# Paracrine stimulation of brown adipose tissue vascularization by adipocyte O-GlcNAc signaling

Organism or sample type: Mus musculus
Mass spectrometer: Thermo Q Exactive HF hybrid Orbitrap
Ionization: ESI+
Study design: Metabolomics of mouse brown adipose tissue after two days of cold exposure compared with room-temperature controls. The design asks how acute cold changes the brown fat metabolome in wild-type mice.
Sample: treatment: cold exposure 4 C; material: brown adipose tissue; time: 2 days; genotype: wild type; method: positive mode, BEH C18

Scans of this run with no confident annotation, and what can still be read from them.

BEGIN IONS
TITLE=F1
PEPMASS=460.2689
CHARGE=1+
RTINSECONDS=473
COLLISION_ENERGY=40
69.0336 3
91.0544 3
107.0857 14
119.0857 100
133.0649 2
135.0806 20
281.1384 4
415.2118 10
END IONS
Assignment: Tentative formulas, best first: C26H38NO6+ (score 0.85, explains 100%). Under C26H38NO6+: main product ions: 415.2118 C24H31O6+, 281.1384 C15H21O5+, 135.0806 C9H11O+, 119.0857 C9H11+, 107.0857 C8H11+. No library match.

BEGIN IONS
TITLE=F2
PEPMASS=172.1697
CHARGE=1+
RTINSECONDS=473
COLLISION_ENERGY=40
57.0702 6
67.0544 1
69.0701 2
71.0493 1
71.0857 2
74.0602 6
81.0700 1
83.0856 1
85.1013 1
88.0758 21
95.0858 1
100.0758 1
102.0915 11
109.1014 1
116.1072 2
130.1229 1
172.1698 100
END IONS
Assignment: [M+H]+ of C10H21NO, probably Decanamide, CCCCCCCCCC(N)=O.
Ranked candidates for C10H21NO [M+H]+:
  Decanamide, CCCCCCCCCC(N)=O (0.74)
  something else (0.26)
Peaks:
  m/z 57.0702 C4H9+
  m/z 69.0701 C5H9+
  m/z 71.0493 C4H7O+
  m/z 71.0857 C5H11+
  m/z 74.0602 C3H8NO+
  m/z 85.1013 C6H13+
  m/z 88.0758 C4H10NO+
  m/z 95.0858 C7H11+
  m/z 102.0915 C5H12NO+
  m/z 109.1014 C8H13+
  m/z 116.1072 C6H14NO+
  m/z 172.1698 C10H22NO+ (precursor)

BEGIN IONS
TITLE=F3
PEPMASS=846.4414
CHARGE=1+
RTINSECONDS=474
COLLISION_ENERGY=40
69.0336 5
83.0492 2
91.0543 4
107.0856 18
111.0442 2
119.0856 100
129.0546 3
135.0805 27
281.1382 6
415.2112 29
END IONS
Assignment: Formula: undetermined. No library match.

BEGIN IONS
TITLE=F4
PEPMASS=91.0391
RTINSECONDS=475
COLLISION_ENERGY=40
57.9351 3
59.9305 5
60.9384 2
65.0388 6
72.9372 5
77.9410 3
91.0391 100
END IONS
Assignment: Ion C3H7O3+, likely [M+H]+ of C3H6O3; structure open.

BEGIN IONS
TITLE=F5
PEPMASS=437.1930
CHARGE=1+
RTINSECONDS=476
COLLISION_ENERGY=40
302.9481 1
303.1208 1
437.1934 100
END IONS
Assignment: Ion C24H30NaO6+, likely [M+Na]+ of C24H30O6; structure open. A better scan would help confirm this.
Ranked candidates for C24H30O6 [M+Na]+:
  Dimethyldibenzylidene sorbitol, Cc1ccc(C2OC3COC(c4ccc(C)c(C)c4)OC3C(C(O)CO)O2)cc1C (0.21)
  CCc1ccc(C2OC3COC(c4ccc(CC)cc4)OC3C(C(O)CO)O2)cc1 (0.05)
  Cc1ccc(C2OC3COC(c4ccc(C)cc4C)OC3C(C(O)CO)O2)c(C)c1 (0.04)
  Cc1ccc(C2OCC(C3OC(c4ccc(C)c(C)c4)OC3C(O)CO)O2)cc1C (0.04)
  something else (0.66)
Peaks:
  m/z 303.1208 C15H20NaO5+
  m/z 437.1934 C24H30NaO6+ (precursor)

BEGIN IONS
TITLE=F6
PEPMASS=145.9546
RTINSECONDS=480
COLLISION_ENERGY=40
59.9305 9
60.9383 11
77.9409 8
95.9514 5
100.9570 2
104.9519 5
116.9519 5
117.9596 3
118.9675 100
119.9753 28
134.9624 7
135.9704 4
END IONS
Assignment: Likely inorganic or metal-containing ion.

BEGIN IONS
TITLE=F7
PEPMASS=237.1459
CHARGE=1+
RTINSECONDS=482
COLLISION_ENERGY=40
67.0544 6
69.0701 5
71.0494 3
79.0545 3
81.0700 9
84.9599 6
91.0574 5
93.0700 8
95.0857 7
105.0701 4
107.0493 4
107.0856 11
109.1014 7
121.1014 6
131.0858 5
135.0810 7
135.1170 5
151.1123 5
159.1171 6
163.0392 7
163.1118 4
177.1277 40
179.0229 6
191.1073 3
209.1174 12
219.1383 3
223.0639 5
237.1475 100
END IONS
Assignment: Tentative composition C12H22NaO3+. This spectrum alone may not be enough to confirm it.
Peaks:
  m/z 67.0544 C5H7+
  m/z 69.0701 C5H9+
  m/z 71.0494 C4H7O+
  m/z 79.0545 C6H7+
  m/z 81.0700 C6H9+
  m/z 93.0700 C7H9+
  m/z 95.0857 C7H11+
  m/z 105.0701 C8H9+
  m/z 107.0493 C7H7O+
  m/z 107.0856 C8H11+
  m/z 109.1014 C8H13+
  m/z 121.1014 C9H13+
  m/z 131.0858 C10H11+
  m/z 135.0810 C9H11O+
  m/z 135.1170 C10H15+
  m/z 151.1123 C10H15O+
  m/z 159.1171 C12H15+
  m/z 163.1118 C11H15O+
  m/z 177.1277 C12H17O+
  m/z 237.1475 C12H22NaO3+ (precursor)

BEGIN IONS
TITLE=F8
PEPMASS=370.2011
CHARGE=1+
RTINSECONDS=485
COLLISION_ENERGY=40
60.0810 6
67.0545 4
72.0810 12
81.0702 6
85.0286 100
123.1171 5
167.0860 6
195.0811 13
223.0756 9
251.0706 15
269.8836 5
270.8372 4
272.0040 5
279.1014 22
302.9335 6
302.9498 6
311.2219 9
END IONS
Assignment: Tentative formulas, best first: C22H28NO4+ (score 0.75, explains 58%). Under C22H28NO4+: fragment formulas: 223.0756 C15H11O2+, 195.0811 C14H11O+, 167.0860 C13H11+, 123.1171 C9H15+, 85.0286 C4H5O2+, 81.0702 C6H9+, 72.0810 C4H10N+, 67.0545 C5H7+, 60.0810 C3H10N+. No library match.

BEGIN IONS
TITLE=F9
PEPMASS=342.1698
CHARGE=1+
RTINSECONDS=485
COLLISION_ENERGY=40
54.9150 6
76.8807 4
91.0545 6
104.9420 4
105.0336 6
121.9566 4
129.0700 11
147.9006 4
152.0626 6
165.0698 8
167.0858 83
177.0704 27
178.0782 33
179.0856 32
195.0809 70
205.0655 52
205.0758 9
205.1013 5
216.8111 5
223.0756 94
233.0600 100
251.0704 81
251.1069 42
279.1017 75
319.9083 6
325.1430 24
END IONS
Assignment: Ion C20H24NO4+, likely [M+NH4]+ of C20H20O4; structure open.
Ranked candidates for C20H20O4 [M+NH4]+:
  diethyl (E)-2,3-diphenylbut-2-enedioate, CCOC(=O)C(=C(C(=O)OCC)c1ccccc1)c1ccccc1 (0.50)
  diethyl 9,10-dihydrophenanthrene-4,5-dicarboxylate, CCOC(=O)c1cccc2c1-c1c(cccc1C(=O)OCC)CC2 (0.03)
  something else (0.47)
Peaks:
  m/z 91.0545 C7H7+
  m/z 105.0336 C7H5O+
  m/z 129.0700 C10H9+
  m/z 165.0698 C13H9+
  m/z 167.0858 C13H11+
  m/z 177.0704 C14H9+
  m/z 178.0782 C14H10+•
  m/z 179.0856 C14H11+
  m/z 195.0809 C14H11O+
  m/z 205.1013 C16H13+
  m/z 223.0756 C15H11O2+
  m/z 251.1069 C17H15O2+
  m/z 279.1017 C18H15O3+
  m/z 325.1430 C20H21O4+

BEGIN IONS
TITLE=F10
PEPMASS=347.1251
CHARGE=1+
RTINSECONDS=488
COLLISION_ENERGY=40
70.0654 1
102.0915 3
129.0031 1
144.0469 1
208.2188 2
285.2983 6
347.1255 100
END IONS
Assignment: Precursor loses C8H13NO5 to 144.0469. Formula: undetermined. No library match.

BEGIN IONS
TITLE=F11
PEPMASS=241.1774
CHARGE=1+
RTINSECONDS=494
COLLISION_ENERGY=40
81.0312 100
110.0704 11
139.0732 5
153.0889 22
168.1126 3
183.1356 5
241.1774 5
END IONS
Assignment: Tentative formulas, best first: C12H26NaO3+ (score 0.16, explains 92%). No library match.

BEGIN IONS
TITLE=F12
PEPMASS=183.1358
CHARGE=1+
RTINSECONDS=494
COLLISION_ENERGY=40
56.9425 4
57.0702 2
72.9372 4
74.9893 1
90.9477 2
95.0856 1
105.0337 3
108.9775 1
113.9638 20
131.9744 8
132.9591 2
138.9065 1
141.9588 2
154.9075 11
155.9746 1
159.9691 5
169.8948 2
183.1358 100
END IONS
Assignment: Likely inorganic or metal-containing ion.

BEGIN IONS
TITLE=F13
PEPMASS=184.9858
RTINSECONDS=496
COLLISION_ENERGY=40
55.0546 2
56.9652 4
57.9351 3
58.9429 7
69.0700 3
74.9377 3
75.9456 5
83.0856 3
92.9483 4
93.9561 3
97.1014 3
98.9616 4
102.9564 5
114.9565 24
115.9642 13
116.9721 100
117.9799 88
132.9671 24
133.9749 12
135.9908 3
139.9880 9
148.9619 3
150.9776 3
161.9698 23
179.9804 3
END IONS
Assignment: Likely inorganic or metal-containing ion.

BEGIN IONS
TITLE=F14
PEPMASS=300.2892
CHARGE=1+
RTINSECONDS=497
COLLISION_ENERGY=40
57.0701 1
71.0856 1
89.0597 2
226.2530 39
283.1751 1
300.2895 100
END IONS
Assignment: Ion C18H38NO2+, likely [M+H]+ of C18H37NO2; structure open.
Peaks:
  m/z 226.2530 C15H32N+
  m/z 300.2895 C18H38NO2+ (precursor)

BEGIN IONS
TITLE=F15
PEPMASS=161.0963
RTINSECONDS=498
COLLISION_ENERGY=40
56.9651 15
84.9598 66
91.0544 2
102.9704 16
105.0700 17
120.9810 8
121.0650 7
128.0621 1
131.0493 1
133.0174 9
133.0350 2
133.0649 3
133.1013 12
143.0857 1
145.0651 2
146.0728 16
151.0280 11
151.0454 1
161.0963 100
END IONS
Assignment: Tentative composition C11H13O+.

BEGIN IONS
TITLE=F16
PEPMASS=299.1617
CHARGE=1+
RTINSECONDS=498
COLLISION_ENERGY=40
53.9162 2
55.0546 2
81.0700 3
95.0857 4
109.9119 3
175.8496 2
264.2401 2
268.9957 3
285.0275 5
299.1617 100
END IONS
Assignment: Composition C17H24NaO3+; not identified further. This ion alone may not settle the call.

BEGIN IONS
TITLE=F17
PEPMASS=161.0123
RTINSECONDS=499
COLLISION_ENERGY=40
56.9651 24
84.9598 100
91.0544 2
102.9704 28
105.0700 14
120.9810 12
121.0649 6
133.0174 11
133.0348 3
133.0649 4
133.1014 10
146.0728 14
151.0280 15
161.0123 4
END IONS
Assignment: Probably not a sample metabolite as such: calcium adduct ion, CaC4H9O4+. The spectrum may be mixed.

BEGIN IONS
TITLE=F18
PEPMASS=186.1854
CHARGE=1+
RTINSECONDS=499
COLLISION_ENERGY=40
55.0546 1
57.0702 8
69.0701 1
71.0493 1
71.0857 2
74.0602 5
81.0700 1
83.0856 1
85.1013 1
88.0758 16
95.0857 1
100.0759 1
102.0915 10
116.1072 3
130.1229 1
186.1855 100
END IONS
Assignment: Likely undecanamide, CCCCCCCCCCC(N)=O or a close isomer (C11H23NO, [M+H]+).
Ranked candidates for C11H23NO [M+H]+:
  undecanamide, CCCCCCCCCCC(N)=O (0.73)
  something else (0.27)
Peaks:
  m/z 57.0702 C4H9+
  m/z 69.0701 C5H9+
  m/z 71.0493 C4H7O+
  m/z 71.0857 C5H11+
  m/z 74.0602 C3H8NO+
  m/z 81.0700 C6H9+
  m/z 83.0856 C6H11+
  m/z 85.1013 C6H13+
  m/z 88.0758 C4H10NO+
  m/z 95.0857 C7H11+
  m/z 102.0915 C5H12NO+
  m/z 116.1072 C6H14NO+
  m/z 130.1229 C7H16NO+
  m/z 186.1855 C11H24NO+ (precursor)

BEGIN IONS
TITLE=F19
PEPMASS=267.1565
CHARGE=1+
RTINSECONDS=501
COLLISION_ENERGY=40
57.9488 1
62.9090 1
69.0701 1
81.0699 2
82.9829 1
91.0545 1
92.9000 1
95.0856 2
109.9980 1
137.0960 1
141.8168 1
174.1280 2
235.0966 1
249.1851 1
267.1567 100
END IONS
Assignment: Tentative composition C13H24NaO4+. This ion alone may not settle the call.
